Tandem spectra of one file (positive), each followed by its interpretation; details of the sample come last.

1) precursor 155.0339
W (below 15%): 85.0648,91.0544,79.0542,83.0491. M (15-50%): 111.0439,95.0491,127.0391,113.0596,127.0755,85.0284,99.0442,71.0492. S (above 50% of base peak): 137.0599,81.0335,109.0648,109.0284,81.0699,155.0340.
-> Composition C7H7O4+; not identified further. Retention 128 s.
Peak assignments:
  155.0340: C7H7O4+ (precursor)
  127.0391: C6H7O3+ (loss of CO)
  111.0439: C6H7O2+ (loss of CO2)
  109.0284: C6H5O2+ (loss of CH2O2)
  99.0442: C5H7O2+ (loss of C2O2)
  85.0284: C4H5O2+ (loss of C3H2O2)
  83.0491: C5H7O+ (loss of C2O3)
  81.0335: C5H5O+ (loss of C2H2O3)
  71.0492: C4H7O+ (loss of C3O3)

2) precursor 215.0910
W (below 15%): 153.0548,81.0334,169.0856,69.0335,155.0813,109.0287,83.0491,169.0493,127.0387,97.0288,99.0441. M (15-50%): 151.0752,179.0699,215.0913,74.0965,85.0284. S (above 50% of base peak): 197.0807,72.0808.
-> Ion C10H15O5+, likely [M+H]+ of C10H14O5; structure open. Retention 118 s.
Peak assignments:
  215.0913: C10H15O5+ (precursor)
  197.0807: C10H13O4+ (loss of H2O)
  179.0699: C10H11O3+ (loss of 2 H2O)
  169.0856: C9H13O3+ (loss of CH2O2)
  169.0493: C8H9O4+ (loss of C2H6O)
  153.0548: C8H9O3+ (loss of C2H6O2)
  151.0752: C9H11O2+ (loss of CH2O2 + H2O)
  127.0387: C6H7O3+ (loss of C4H8O2)
  109.0287: C6H5O2+
  99.0441: C5H7O2+
  97.0288: C5H5O2+
  85.0284: C4H5O2+
  83.0491: C5H7O+
  81.0334: C5H5O+
  69.0335: C4H5O+

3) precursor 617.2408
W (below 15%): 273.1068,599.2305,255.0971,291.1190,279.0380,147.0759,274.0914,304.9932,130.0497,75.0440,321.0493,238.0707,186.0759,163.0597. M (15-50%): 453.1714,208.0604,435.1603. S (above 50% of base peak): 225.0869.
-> Ion C23H41N2O17+, likely [M+H]+ of C23H40N2O17; structure open. Retention 141 s.
Peak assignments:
  599.2305: C23H39N2O16+ (loss of H2O)
  453.1714: C17H29N2O12+
  435.1603: C17H27N2O11+
  321.0493: C17H9N2O5+
  291.1190: C11H19N2O7+
  274.0914: C11H16NO7+
  255.0971: C11H15N2O5+
  238.0707: C11H12NO5+
  225.0869: C10H13N2O4+
  208.0604: C10H10NO4+
  186.0759: C8H12NO4+
  163.0597: C6H11O5+
  147.0759: C5H11N2O3+
  130.0497: C5H8NO3+
  75.0440: C3H7O2+

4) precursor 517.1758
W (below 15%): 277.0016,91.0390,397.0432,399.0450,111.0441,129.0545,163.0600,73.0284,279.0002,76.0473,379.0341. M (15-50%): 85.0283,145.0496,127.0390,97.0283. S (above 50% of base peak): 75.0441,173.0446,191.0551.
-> Ion C19H33O16+, likely [M+H]+ of C19H32O16; structure open. Class: Organooxygen compounds. Retention 137 s.
Peak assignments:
  379.0341: C9H15O16+
  191.0551: C7H11O6+
  173.0446: C7H9O5+
  163.0600: C6H11O5+
  145.0496: C6H9O4+
  129.0545: C6H9O3+
  127.0390: C6H7O3+
  111.0441: C6H7O2+
  97.0283: C5H5O2+
  91.0390: C3H7O3+
  85.0283: C4H5O2+
  75.0441: C3H7O2+
  73.0284: C3H5O2+

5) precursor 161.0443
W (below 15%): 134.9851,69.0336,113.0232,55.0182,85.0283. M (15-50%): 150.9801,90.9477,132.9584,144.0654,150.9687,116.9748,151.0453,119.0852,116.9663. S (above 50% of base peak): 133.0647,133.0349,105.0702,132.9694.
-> Ion formula probably C6H9O5+. Much of the strong signal is not assigned to this ion. Retention 146 s.

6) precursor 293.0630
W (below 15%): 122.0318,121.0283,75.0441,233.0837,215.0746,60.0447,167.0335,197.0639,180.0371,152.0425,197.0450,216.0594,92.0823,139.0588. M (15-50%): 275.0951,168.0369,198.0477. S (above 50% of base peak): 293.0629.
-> Ion formula probably C12H14NaO7+. This ion alone may not settle the call. Retention 116 s.

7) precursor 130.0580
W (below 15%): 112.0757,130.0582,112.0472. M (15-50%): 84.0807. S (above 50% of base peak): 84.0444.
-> No annotation. Retention 135 s.

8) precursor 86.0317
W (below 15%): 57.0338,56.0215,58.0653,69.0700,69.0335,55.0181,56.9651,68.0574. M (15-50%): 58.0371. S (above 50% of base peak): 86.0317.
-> Composition C4H5O2+; not identified further. The selected precursor is its M+1 isotope peak. Retention 136 s.

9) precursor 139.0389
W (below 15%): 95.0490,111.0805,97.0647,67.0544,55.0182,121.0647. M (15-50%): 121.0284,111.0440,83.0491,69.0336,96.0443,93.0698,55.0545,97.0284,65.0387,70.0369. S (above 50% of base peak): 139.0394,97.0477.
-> Composition C7H7O3+; not identified further. Retention 112 s.
Peak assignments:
  139.0394: C7H7O3+ (precursor)
  121.0284: C7H5O2+ (loss of H2O)
  111.0440: C6H7O2+ (loss of CO)
  97.0284: C5H5O2+ (loss of C2H2O)
  95.0490: C6H7O+ (loss of CO2)
  83.0491: C5H7O+ (loss of C2O2)
  69.0336: C4H5O+ (loss of C3H2O2)
  67.0544: C5H7+ (loss of C2O3)
  65.0387: C5H5+ (loss of C2H2O3)
  55.0545: C4H7+ (loss of C3O3)
  55.0182: C3H3O+ (loss of C4H4O2)

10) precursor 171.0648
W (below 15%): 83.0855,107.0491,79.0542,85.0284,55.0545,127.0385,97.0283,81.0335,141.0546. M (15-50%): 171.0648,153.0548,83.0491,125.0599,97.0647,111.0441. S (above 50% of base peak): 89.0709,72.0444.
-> Composition C8H11O4+; not identified further. Retention 155 s.

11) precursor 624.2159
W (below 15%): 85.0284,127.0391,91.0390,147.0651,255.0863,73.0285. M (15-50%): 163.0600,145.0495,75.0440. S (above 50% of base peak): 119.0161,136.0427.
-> Fragments with one fitting formula: 163.0600 C6H11O5+, 145.0495 C6H9O4+, 127.0391 C6H7O3+, 91.0390 C3H7O3+, 85.0284 C4H5O2+, 75.0440 C3H7O2+. Retention 120 s.

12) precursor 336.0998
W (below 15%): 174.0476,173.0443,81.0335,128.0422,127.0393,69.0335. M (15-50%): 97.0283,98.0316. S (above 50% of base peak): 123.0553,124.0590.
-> Losses from the precursor: C6H10O5 to 174.0476. Fragments with one fitting formula: 127.0393 C6H7O3+, 123.0553 C6H7N2O+, 97.0283 C5H5O2+, 81.0335 C5H5O+, 69.0335 C4H5O+. Retention 142 s.

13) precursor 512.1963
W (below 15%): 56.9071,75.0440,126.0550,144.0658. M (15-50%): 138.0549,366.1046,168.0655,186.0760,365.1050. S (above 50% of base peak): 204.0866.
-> [M+H-H2O]+ of C20H35NO15; a weak lead is globo-H, CC(=O)NC1C(O)OC(CO)C(O)C1OC1OC(CO)C(O)C(O)C1OC1OC(C)C(O)C(O)C1O or something close to it. Retention 136 s.
Peak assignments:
  204.0866: C8H14NO5+
  186.0760: C8H12NO4+
  168.0655: C8H10NO3+
  144.0658: C6H10NO3+
  138.0549: C7H8NO2+
  126.0550: C6H8NO2+
  75.0440: C3H7O2+
Ranked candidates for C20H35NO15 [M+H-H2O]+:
  31% globo-H, CC(=O)NC1C(O)OC(CO)C(O)C1OC1OC(CO)C(O)C(O)C1OC1OC(C)C(O)C(O)C1O
  8% Glycan Le-X Trisaccharide, CC(=O)NC1C(O)OC(CO)C(OC2OC(CO)C(O)C(O)C2O)C1OC1OC(C)C(O)C(O)C1O
  6% Glycan Le-A Trisaccharide, CC(=O)NC1C(O)OC(CO)C(OC2OC(C)C(O)C(O)C2O)C1OC1OC(CO)C(O)C(O)C1O
  55% something else

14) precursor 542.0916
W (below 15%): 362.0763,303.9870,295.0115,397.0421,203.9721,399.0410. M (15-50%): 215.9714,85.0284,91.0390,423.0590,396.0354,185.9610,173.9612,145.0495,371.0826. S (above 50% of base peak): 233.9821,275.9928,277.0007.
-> Losses from the precursor: C6H10O4 to 396.0354. Fragments with one fitting formula: 145.0495 C6H9O4+, 91.0390 C3H7O3+, 85.0284 C4H5O2+. Retention 115 s.

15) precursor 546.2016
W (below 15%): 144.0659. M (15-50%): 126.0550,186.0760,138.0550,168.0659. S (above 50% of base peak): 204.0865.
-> [M+H]+ of C20H35NO16; a weak lead is beta-Galp-(1->4)-Glcp-(1->3)-GalpNAc, CC(=O)NC1C(O)OC(CO)C(O)C1OC1OC(CO)C(OC2OC(CO)C(O)C(O)C2O)C(O)C1O or something close to it. Class: Organooxygen compounds. Retention 133 s.
Peak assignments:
  204.0865: C8H14NO5+
  186.0760: C8H12NO4+
  168.0659: C8H10NO3+
  144.0659: C6H10NO3+
  138.0550: C7H8NO2+
  126.0550: C6H8NO2+

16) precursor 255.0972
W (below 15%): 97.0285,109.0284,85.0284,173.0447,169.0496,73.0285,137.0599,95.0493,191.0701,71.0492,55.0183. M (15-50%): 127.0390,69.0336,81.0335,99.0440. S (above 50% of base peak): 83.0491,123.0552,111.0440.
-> [M]+ of C11H15N2O5; a weak lead is Nicotinamide riboside, NC(=O)c1ccc[n+](C2OC(CO)C(O)C2O)c1 or something close to it. Retention 128 s.
Peak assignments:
  173.0447: C7H9O5+ (loss of C4H6N2)
  169.0496: C8H9O4+ (loss of C3H6N2O)
  137.0599: C8H9O2+
  127.0390: C6H7O3+
  123.0552: C6H7N2O+
  111.0440: C6H7O2+
  109.0284: C6H5O2+
  99.0440: C5H7O2+
  97.0285: C5H5O2+
  95.0493: C6H7O+
  85.0284: C4H5O2+
  83.0491: C5H7O+
  81.0335: C5H5O+
  73.0285: C3H5O2+
  71.0492: C4H7O+
  69.0336: C4H5O+
  55.0183: C3H3O+
Ranked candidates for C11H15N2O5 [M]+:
  26% Nicotinamide riboside, NC(=O)c1ccc[n+](C2OC(CO)C(O)C2O)c1
  74% something else

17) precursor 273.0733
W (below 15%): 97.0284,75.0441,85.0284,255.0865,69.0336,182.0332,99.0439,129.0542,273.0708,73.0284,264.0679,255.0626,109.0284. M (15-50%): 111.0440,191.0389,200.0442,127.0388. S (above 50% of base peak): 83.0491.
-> Fragments with one fitting formula: 129.0542 C6H9O3+, 127.0388 C6H7O3+, 111.0440 C6H7O2+, 109.0284 C6H5O2+, 99.0439 C5H7O2+, 97.0284 C5H5O2+, 85.0284 C4H5O2+, 83.0491 C5H7O+, 75.0441 C3H7O2+, 73.0284 C3H5O2+, 69.0336 C4H5O+. Retention 148 s.

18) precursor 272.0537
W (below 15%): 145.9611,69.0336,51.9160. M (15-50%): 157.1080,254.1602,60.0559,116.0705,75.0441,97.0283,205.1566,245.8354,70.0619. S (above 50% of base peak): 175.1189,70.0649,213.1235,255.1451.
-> Fragments with one fitting formula: 116.0705 C5H10NO2+, 97.0283 C5H5O2+, 75.0441 C3H7O2+, 70.0649 C4H8N+, 69.0336 C4H5O+. Retention 150 s.

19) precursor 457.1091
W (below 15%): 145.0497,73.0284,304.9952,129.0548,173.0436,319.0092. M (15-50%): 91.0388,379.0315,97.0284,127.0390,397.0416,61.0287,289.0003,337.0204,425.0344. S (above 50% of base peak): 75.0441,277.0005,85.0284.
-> Ion formula probably C18H21N2O12+. Retention 129 s.
Peak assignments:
  397.0416: C16H13O12+ (loss of C2H8N2)
  173.0436: C7H9O5+
  145.0497: C6H9O4+
  129.0548: C6H9O3+
  127.0390: C6H7O3+
  97.0284: C5H5O2+
  91.0388: C3H7O3+
  85.0284: C4H5O2+
  75.0441: C3H7O2+
  73.0284: C3H5O2+
  61.0287: C2H5O2+

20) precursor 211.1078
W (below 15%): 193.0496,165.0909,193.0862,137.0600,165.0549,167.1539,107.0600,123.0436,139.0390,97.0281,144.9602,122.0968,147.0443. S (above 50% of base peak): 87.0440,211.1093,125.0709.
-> Candidate ion formulas, none certain: C10H15N2O3+ (score 0.41, explains 80%). Fragments with one fitting formula: 139.0390 C7H7O3+, 137.0600 C8H9O2+, 125.0709 C6H9N2O+, 107.0600 C6H7N2+, 87.0440 C4H7O2+. Retention 154 s.

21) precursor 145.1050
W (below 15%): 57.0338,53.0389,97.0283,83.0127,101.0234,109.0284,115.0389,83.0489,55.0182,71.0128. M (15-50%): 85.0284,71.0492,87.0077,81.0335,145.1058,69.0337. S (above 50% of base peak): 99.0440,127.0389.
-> Unknown. Retention 121 s.

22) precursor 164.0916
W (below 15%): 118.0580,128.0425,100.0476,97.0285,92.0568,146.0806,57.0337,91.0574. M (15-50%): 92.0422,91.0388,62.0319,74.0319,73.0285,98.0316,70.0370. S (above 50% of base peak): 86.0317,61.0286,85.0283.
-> Composition C6H14NO4+; not identified further. Retention 131 s.

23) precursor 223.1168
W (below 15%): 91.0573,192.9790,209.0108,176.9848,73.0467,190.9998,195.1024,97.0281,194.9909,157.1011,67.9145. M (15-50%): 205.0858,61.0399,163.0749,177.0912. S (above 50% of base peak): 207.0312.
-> Reads as siloxane background ion. Retention 139 s.

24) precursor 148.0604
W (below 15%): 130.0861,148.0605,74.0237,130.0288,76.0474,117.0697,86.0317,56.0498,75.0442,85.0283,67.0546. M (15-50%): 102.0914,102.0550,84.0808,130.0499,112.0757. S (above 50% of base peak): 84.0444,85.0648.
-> Tentatively glutamic acid, NC(CCC(=O)O)C(=O)O (C5H9NO4, [M+H]+). Class: Carboxylic acids and derivatives. Retention 136 s.
Peak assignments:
  148.0605: C5H10NO4+ (precursor)
  130.0499: C5H8NO3+ (loss of H2O)
  102.0550: C4H8NO2+ (loss of CH2O2)
  85.0283: C4H5O2+ (loss of CH5NO2)
  84.0444: C4H6NO+ (loss of CH2O2 + H2O)
  75.0442: C3H7O2+ (loss of C2H3NO2)
  74.0237: C2H4NO2+ (loss of C3H6O2)
  56.0498: C3H6N+ (loss of C2H4O4)
Ranked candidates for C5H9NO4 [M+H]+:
  55% glutamic acid, NC(CCC(=O)O)C(=O)O
  8% 4-Hydroxyglutamate semialdehyde, NC(CC(O)C=O)C(=O)O
  6% threo-beta-Methylaspartic acid, CC(C(=O)O)C(N)C(=O)O
  4% 5-amino-5-hydroxy-4-oxopentanoic acid, NC(O)C(=O)CCC(=O)O
  27% something else

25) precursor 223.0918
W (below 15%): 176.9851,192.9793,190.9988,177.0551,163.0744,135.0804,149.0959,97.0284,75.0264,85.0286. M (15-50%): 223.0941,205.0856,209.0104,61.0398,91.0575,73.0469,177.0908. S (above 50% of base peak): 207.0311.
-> Ion formula probably C7H15N2O6+. The call may need more than this one scan. Retention 139 s.

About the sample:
Sample origin: Homo sapiens
Material: breast milk
Method: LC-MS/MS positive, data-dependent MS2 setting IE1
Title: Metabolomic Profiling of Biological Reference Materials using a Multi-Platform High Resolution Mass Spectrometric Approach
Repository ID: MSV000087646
